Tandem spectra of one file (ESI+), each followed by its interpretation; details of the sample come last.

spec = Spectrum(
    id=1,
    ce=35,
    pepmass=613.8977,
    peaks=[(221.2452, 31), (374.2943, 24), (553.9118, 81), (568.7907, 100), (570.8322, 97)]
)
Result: Reads as inorganic or metal-containing ion. Estimated probability 0.65. The spectrum may be mixed. Observed at 11.0 min.

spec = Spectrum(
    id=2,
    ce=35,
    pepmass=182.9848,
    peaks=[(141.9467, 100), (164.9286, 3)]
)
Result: Reads as inorganic or metal-containing ion. This scan alone may not settle the call. Estimated probability 0.78. Observed at 11.3 min.

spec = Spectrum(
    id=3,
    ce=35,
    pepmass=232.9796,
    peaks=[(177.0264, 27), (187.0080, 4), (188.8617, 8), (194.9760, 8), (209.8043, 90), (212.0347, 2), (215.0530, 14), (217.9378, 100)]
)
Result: Reads as inorganic or metal-containing ion. This scan alone may not settle the call. Estimated probability 0.78. Observed at 10.9 min.

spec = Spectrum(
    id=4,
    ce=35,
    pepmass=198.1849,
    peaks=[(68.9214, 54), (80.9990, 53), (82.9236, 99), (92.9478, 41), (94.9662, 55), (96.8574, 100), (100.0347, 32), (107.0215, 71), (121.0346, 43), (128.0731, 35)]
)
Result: Ion formula probably C12H24NO+. Some main peaks are unassigned, so the spectrum may be mixed. Observed at 11.2 min.

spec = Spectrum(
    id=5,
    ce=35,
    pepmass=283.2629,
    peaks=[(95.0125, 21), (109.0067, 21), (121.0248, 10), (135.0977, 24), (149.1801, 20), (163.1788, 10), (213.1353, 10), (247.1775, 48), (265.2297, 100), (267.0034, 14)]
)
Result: Ion formula probably C18H35O2+. Some main peaks are unassigned, so the spectrum may be mixed. Observed at 10.9 min.

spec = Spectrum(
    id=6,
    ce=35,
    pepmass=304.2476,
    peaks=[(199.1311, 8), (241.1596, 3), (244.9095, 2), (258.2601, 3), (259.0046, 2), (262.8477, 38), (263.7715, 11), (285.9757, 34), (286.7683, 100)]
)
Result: Ion formula probably C16H34NO4+. Another ion of the same compound would help confirm this. Some main peaks are unassigned, so the spectrum may be mixed. Observed at 11.1 min.

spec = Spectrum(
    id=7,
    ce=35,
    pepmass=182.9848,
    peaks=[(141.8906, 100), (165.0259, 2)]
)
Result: Reads as inorganic or metal-containing ion. Estimated probability 0.65. Observed at 10.7 min.

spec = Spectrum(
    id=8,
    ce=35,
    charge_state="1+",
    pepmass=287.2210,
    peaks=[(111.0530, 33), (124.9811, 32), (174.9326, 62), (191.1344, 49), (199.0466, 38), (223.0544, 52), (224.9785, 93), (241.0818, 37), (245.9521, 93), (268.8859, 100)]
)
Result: Ion formula probably C16H31O4+. This scan alone may not settle the call. Some main peaks are unassigned, so the spectrum may be mixed. Observed at 11.1 min.

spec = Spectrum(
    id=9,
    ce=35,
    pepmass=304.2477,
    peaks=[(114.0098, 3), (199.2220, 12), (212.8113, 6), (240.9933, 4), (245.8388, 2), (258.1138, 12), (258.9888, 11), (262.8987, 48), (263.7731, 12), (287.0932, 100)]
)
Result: Ion formula probably C16H34NO4+. Another ion of the same compound would help confirm this. Some main peaks are unassigned, so the spectrum may be mixed. Observed at 11.2 min.

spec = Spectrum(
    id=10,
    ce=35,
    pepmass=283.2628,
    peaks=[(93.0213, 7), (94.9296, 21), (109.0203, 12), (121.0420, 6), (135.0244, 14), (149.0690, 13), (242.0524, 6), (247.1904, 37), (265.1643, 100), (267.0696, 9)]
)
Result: Ion formula probably C18H35O2+. Some main peaks are unassigned, so the spectrum may be mixed. Observed at 11.0 min.

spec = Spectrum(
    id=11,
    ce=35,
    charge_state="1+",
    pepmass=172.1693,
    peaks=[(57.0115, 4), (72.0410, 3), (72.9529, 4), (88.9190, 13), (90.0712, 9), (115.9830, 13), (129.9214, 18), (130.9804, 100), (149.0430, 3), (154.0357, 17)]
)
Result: Ion formula probably C10H22NO+. This scan alone may not settle the call. Some main peaks are unassigned, so the spectrum may be mixed. Observed at 10.9 min.

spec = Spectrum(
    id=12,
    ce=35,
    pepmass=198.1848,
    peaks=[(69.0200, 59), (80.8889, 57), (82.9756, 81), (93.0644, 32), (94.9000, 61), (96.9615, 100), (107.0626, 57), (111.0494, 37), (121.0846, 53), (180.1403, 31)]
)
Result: Ion formula probably C12H24NO+. Some main peaks are unassigned, so the spectrum may be mixed. The spectrum may be mixed. Observed at 10.7 min.

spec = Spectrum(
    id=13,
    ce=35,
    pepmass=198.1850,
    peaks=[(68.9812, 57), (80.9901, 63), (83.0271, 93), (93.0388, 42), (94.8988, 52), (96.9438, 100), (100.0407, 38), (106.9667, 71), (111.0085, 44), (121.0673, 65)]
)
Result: Ion formula probably C12H24NO+. Some main peaks are unassigned, so the spectrum may be mixed. Observed at 11.2 min.

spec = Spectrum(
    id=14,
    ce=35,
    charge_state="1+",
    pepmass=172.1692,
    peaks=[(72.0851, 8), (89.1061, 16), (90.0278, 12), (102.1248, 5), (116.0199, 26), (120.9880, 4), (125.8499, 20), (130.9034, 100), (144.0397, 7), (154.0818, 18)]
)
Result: Ion formula probably C10H22NO+. Some main peaks are unassigned, so the spectrum may be mixed. The spectrum may be mixed. Observed at 10.8 min.

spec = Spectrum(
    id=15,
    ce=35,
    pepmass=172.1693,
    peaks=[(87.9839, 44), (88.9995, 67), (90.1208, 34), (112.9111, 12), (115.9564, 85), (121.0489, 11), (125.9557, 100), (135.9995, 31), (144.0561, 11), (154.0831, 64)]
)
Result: Ion formula probably C10H22NO+. Some main peaks are unassigned, so the spectrum may be mixed. Observed at 11.3 min.

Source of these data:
Acquired on: LTQ-FT (Thermo Fisher Scientific)
Sample metadata: blank or medium control
Title: LC-MS analysis of parsley
